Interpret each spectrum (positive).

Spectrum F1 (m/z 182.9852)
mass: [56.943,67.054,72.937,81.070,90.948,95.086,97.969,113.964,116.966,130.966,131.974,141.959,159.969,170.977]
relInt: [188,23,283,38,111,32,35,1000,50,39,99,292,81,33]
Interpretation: Reads as inorganic or metal-containing ion. RT = 1.9 min

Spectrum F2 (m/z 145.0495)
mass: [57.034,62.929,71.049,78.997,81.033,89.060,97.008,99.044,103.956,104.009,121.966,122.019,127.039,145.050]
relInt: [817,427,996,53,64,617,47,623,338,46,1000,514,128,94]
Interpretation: The ion is C6H9O4+. May be an in-source fragment. RT = 1.9 min.
Assigned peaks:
- 57.034 C3H5O+ (loss of C3H4O3)
- 71.049 C4H7O+ (loss of C2H2O3)
- 81.033 C5H5O+ (loss of CH2O2 + H2O)
- 89.060 C4H9O2+ (loss of C2O2)
- 99.044 C5H7O2+ (loss of CH2O2)
- 127.039 C6H7O3+ (loss of H2O)
- 145.050 precursor

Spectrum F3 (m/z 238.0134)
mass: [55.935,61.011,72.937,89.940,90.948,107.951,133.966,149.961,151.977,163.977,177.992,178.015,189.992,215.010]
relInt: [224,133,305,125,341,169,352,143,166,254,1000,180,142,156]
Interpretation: Reads as inorganic or metal-containing ion. RT = 1.9 min

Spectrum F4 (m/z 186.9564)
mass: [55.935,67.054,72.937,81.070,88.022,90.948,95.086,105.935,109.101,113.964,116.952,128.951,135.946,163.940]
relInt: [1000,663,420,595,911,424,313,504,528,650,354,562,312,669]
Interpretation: Reads as inorganic or metal-containing ion. RT = 1.9 min

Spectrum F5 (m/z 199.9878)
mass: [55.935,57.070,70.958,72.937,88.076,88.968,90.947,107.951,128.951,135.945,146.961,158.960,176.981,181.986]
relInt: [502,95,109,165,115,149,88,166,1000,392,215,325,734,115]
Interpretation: Reads as inorganic or metal-containing ion. RT = 1.9 min

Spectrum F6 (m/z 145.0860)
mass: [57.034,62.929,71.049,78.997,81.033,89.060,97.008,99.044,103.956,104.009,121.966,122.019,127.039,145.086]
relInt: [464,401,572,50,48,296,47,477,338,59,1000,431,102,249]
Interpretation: The ion is C7H13O3+. Some main peaks are unassigned, so the spectrum may be mixed. RT = 1.9 min

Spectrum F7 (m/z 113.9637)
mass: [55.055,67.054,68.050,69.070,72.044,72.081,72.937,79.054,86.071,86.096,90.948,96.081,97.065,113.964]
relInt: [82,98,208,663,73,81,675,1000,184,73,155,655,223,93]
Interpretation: Likely iron adduct ion: FeC2H4NO+. RT = 1.9 min

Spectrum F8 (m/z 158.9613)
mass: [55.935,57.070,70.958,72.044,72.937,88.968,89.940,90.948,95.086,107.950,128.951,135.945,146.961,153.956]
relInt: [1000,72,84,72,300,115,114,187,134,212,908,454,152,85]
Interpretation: Reads as inorganic or metal-containing ion. RT = 2.0 min

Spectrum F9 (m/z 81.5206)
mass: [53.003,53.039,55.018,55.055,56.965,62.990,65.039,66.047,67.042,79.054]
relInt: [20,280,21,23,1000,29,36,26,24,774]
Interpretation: Not annotated. RT = 2.0 min

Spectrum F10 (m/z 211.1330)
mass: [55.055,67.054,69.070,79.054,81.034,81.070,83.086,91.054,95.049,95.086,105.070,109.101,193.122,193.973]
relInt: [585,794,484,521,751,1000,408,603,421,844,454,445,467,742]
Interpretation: Precursor loses H2O to 193.122. Fragments with one fitting formula: 109.101 C8H13+, 105.070 C8H9+, 95.086 C7H11+, 95.049 C6H7O+, 91.054 C7H7+, 83.086 C6H11+, 81.070 C6H9+, 81.034 C5H5O+, 79.054 C6H7+, 69.070 C5H9+, 67.054 C5H7+, 55.055 C4H7+. Commonly read as 91.054 (benzyl or tropylium), though other structures fit. RT = 2.0 min

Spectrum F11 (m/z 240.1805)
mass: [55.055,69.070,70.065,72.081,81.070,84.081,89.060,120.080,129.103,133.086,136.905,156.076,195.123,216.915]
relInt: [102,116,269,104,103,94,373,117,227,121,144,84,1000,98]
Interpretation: Ion formula probably C10H26NO5+. RT = 2.0 min.
Assigned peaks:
- 55.055 C4H7+
- 69.070 C5H9+
- 70.065 C4H8N+
- 72.081 C4H10N+
- 81.070 C6H9+
- 84.081 C5H10N+
- 89.060 C4H9O2+
- 120.080 C8H10N+
- 195.123 C8H19O5+ (loss of C2H7N)

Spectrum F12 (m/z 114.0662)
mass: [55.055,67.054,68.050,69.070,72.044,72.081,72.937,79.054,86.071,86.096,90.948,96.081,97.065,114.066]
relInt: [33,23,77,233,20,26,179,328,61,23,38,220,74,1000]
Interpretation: The ion is C4H8N3O+. RT = 2.0 min

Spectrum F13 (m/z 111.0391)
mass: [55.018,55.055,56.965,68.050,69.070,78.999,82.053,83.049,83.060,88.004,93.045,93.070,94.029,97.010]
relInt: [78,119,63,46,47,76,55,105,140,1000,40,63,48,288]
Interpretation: No annotation. RT = 2.0 min

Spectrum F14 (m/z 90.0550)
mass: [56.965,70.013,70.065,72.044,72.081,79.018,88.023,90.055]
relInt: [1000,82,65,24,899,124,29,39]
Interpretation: The ion is C3H8NO2+. Some main peaks are unassigned, so the spectrum may be mixed. RT = 2.0 min

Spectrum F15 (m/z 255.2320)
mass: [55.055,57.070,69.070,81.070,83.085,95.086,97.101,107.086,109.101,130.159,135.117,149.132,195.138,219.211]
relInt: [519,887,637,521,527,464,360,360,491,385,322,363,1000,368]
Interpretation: Precursor loses 2 H2O to 219.211. Fragments with one fitting formula: 109.101 C8H13+, 97.101 C7H13+, 95.086 C7H11+, 83.085 C6H11+, 81.070 C6H9+, 69.070 C5H9+, 57.070 C4H9+, 55.055 C4H7+. RT = 2.0 min

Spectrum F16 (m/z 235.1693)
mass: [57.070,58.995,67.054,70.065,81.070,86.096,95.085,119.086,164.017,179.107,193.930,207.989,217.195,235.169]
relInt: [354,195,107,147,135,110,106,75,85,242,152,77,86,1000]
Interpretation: Precursor loses C4H8 to 179.107. Fragments with one fitting formula: 119.086 C9H11+, 95.085 C7H11+, 86.096 C5H12N+, 81.070 C6H9+, 70.065 C4H8N+, 67.054 C5H7+, 57.070 C4H9+. Commonly read as 86.096 (leucine or isoleucine immonium), 70.065 (proline immonium), though other structures fit. RT = 2.0 min

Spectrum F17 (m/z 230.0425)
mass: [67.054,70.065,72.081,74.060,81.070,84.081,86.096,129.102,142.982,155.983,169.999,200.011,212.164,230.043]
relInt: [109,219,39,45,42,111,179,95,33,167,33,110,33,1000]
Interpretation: The ion is C10H9NNaO4+. This ion alone may not settle the call. RT = 2.1 min

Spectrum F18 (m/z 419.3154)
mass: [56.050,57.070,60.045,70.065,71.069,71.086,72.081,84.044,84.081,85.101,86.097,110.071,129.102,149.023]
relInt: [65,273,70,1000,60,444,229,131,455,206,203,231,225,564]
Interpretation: Fragments with one fitting formula: 129.102 C6H13N2O+, 110.071 C5H8N3+, 86.097 C5H12N+, 85.101 C6H13+, 84.081 C5H10N+, 84.044 C4H6NO+, 72.081 C4H10N+, 71.086 C5H11+, 70.065 C4H8N+, 60.045 C2H6NO+, 57.070 C4H9+, 56.050 C3H6N+. Commonly read as 110.071 (histidine immonium), 86.097 (leucine or isoleucine immonium), 84.081 (lysine or pipecolate immonium), though other structures fit. RT = 2.1 min

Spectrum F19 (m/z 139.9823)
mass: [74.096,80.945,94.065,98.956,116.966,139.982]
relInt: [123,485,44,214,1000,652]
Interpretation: Reads as inorganic or metal-containing ion. RT = 2.1 min

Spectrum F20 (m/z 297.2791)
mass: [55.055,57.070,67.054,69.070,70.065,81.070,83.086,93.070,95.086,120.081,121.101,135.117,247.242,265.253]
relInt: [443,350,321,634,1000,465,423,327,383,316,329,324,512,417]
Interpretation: Precursor loses CH4O to 265.253. Fragments with one fitting formula: 95.086 C7H11+, 93.070 C7H9+, 83.086 C6H11+, 81.070 C6H9+, 70.065 C4H8N+, 69.070 C5H9+, 67.054 C5H7+, 57.070 C4H9+, 55.055 C4H7+. Commonly read as 70.065 (proline immonium), though other structures fit. RT = 2.1 min

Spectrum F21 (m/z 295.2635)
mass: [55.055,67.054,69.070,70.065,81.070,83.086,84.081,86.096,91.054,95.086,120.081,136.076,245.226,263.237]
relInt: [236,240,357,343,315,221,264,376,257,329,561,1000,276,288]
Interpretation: Precursor loses CH4O to 263.237. Fragments with one fitting formula: 95.086 C7H11+, 91.054 C7H7+, 86.096 C5H12N+, 84.081 C5H10N+, 83.086 C6H11+, 81.070 C6H9+, 70.065 C4H8N+, 69.070 C5H9+, 67.054 C5H7+, 55.055 C4H7+. Commonly read as 91.054 (benzyl or tropylium), 86.096 (leucine or isoleucine immonium), 84.081 (lysine or pipecolate immonium), though other structures fit. RT = 2.1 min

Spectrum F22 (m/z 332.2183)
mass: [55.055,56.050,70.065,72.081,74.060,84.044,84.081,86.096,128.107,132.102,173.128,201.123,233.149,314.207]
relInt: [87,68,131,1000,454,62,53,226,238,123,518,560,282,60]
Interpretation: C15H30N3O5+; most likely C15H29N3O5 as [M+H]+. No structure assigned. Likely class: Polypeptides. RT = 2.1 min.
Assigned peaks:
- 55.055 C4H7+
- 56.050 C3H6N+
- 70.065 C4H8N+
- 72.081 C4H10N+
- 74.060 C3H8NO+
- 84.044 C4H6NO+
- 84.081 C5H10N+
- 86.096 C5H12N+
- 128.107 C7H14NO+
- 132.102 C6H14NO2+
- 173.128 C8H17N2O2+
- 201.123 C9H17N2O3+
- 233.149 C10H21N2O4+ (loss of C5H9NO)
- 314.207 C15H28N3O4+ (loss of H2O)
Chance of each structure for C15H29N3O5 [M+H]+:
- Leu-Thr-Val, CC(C)CC(N)C(=O)NC(C(=O)NC(C(=O)O)C(C)C)C(C)O 0.07
- Val-Thr-Leu, CC(C)CC(NC(=O)C(NC(=O)C(N)C(C)C)C(C)O)C(=O)O 0.07
- not listed 0.86

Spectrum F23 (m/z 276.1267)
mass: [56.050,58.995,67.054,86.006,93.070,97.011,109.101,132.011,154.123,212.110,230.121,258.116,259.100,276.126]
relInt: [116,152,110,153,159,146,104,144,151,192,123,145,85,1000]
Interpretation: [M+H]+ of C12H21NO4S; best candidate, uncertain: 2-(7-carboxyheptyl)-1,3-thiazolidine-4-carboxylic acid, O=C(O)CCCCCCCC1NC(C(=O)O)CS1. Likely class: Carboxylic acids and derivatives. RT = 2.3 min.
Assigned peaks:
- 56.050 C3H6N+
- 58.995 C2H3S+
- 67.054 C5H7+
- 86.006 C3H4NS+
- 93.070 C7H9+
- 97.011 C5H5S+
- 109.101 C8H13+
- 132.011 C4H6NO2S+
- 154.123 C9H16NO+
- 212.110 C11H18NOS+ (loss of CH2O2 + H2O)
- 230.121 C11H20NO2S+ (loss of CH2O2)
- 258.116 C12H20NO3S+ (loss of H2O)
- 259.100 C12H19O4S+ (loss of NH3)
- 276.126 precursor
Chance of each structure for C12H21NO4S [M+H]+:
- 2-(7-carboxyheptyl)-1,3-thiazolidine-4-carboxylic acid, O=C(O)CCCCCCCC1NC(C(=O)O)CS1 0.68
- not listed 0.32

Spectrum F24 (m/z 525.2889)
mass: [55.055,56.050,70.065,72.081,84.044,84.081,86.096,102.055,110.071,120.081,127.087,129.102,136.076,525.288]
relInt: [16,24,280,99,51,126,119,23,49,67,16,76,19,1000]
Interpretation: Fragments with one fitting formula: 136.076 C8H10NO+, 129.102 C6H13N2O+, 127.087 C6H11N2O+, 120.081 C8H10N+, 110.071 C5H8N3+, 102.055 C4H8NO2+, 86.096 C5H12N+, 84.081 C5H10N+, 84.044 C4H6NO+, 72.081 C4H10N+, 70.065 C4H8N+, 56.050 C3H6N+, 55.055 C4H7+. Commonly read as 120.081 (phenylalanine immonium), 110.071 (histidine immonium), 86.096 (leucine or isoleucine immonium), though other structures fit. Formula candidates: C29H41N4O3S+ (score 0.29, explains 97%). RT = 2.3 min

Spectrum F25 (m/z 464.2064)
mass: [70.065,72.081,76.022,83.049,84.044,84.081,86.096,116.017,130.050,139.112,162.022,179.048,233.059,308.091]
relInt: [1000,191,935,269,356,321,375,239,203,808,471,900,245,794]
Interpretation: [M+H]+ of C19H33N3O8S; probably 4-hydroxynonenal glutathione, CCCCCC(O)C(CC=O)SCC(NC(=O)CCC(N)C(=O)O)C(=O)NCC(=O)O or a near isomer. Likely class: Carboxylic acids and derivatives. RT = 2.3 min.
Assigned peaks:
- 70.065 C4H8N+
- 72.081 C4H10N+
- 76.022 C2H6NS+
- 83.049 C5H7O+
- 84.044 C4H6NO+
- 84.081 C5H10N+
- 86.096 C5H12N+
- 116.017 C4H6NOS+
- 130.050 C5H8NO3+
- 139.112 C9H15O+
- 162.022 C5H8NO3S+
- 308.091 C10H18N3O6S+
Chance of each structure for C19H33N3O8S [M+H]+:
- GSHNA, CCCCCC1OC(O)CC1SCC(NC(=O)CCC(N)C(=O)O)C(=O)NCC(=O)O 0.30
- 4-hydroxynonenal glutathione, CCCCCC(O)C(CC=O)SCC(NC(=O)CCC(N)C(=O)O)C(=O)NCC(=O)O 0.29
- not listed 0.41

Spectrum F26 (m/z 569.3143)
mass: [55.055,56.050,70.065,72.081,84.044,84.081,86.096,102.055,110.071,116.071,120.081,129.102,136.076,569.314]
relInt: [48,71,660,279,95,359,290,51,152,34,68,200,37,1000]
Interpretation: Fragments with one fitting formula: 136.076 C8H10NO+, 129.102 C6H13N2O+, 120.081 C8H10N+, 116.071 C5H10NO2+, 110.071 C5H8N3+, 102.055 C4H8NO2+, 86.096 C5H12N+, 84.081 C5H10N+, 84.044 C4H6NO+, 72.081 C4H10N+, 70.065 C4H8N+, 56.050 C3H6N+, 55.055 C4H7+. Commonly read as 110.071 (histidine immonium), 86.096 (leucine or isoleucine immonium), 84.081 (lysine or pipecolate immonium), though other structures fit. RT = 2.3 min

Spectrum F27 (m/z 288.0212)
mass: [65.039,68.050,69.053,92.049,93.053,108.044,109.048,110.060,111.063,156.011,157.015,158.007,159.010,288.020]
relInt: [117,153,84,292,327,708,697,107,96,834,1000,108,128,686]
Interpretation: [M+H]+ of C10H10ClN3O3S; best candidate, uncertain: Cc1onc(NS(=O)(=O)c2ccc(N)cc2)c1Cl. RT = 2.3 min.
Assigned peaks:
- 65.039 C5H5+
- 68.050 C4H6N+
- 92.049 C6H6N+
- 108.044 C6H6NO+
- 110.060 C6H8NO+
- 156.011 C6H6NO2S+
- 288.020 precursor
Chance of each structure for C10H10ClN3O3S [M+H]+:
- Cc1onc(NS(=O)(=O)c2ccc(N)cc2)c1Cl 0.64
- not listed 0.36

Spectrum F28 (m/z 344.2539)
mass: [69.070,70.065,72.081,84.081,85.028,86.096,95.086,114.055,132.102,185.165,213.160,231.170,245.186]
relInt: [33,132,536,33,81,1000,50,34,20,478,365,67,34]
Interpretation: [M+H]+ of C17H33N3O4; a weak lead is Val-Leu-Ile, CCC(C)C(NC(=O)C(CC(C)C)NC(=O)C(N)C(C)C)C(=O)O or something close to it. Likely class: Polypeptides. RT = 2.3 min.
Assigned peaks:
- 70.065 C4H8N+
- 72.081 C4H10N+
- 85.028 C4H5O2+
- 86.096 C5H12N+
- 95.086 C7H11+
- 185.165 C10H21N2O+
- 213.160 C11H21N2O2+
- 231.170 C11H23N2O3+
Chance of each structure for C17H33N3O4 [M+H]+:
- Val-Ile-Ile, CCC(C)C(NC(=O)C(NC(=O)C(N)C(C)C)C(C)CC)C(=O)O 0.06
- Val-Ile-Leu, CCC(C)C(NC(=O)C(N)C(C)C)C(=O)NC(CC(C)C)C(=O)O 0.04
- Val-Leu-Ile, CCC(C)C(NC(=O)C(CC(C)C)NC(=O)C(N)C(C)C)C(=O)O 0.03
- not listed 0.87

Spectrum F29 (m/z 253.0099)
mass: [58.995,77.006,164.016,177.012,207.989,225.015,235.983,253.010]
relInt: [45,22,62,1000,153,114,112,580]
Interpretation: [M+H]+ of C10H8N2O2S2; best candidate, uncertain: Oc1ccc2nc(C3=NC(O)CS3)sc2c1. Likely class: Benzothiazoles. RT = 2.4 min.
Assigned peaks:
- 58.995 C2H3S+
- 164.016 C8H6NOS+ (loss of C2H3NOS)
- 177.012 C8H5N2OS+ (loss of C2H4OS)
- 207.989 C9H6NOS2+ (loss of CH3NO)
- 225.015 C9H9N2OS2+ (loss of CO)
- 235.983 C10H6NO2S2+ (loss of NH3)
- 253.010 precursor
Chance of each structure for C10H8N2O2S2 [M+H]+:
- Oc1ccc2nc(C3=NC(O)CS3)sc2c1 0.63
- Oc1cccc2sc(C3=NC(O)CS3)nc12 (in silico) 0.03
- not listed 0.34

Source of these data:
Organism or sample type: Mus musculus
MS platform: Q Exactive
Preparation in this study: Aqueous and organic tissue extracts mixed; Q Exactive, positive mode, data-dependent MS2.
Material: oesophagus tissue
Method: Q Exactive, positive mode, ddMS2
Extract: aqueous and organic extracts mixed
Title: Mice GIMap Oesophagus Positive
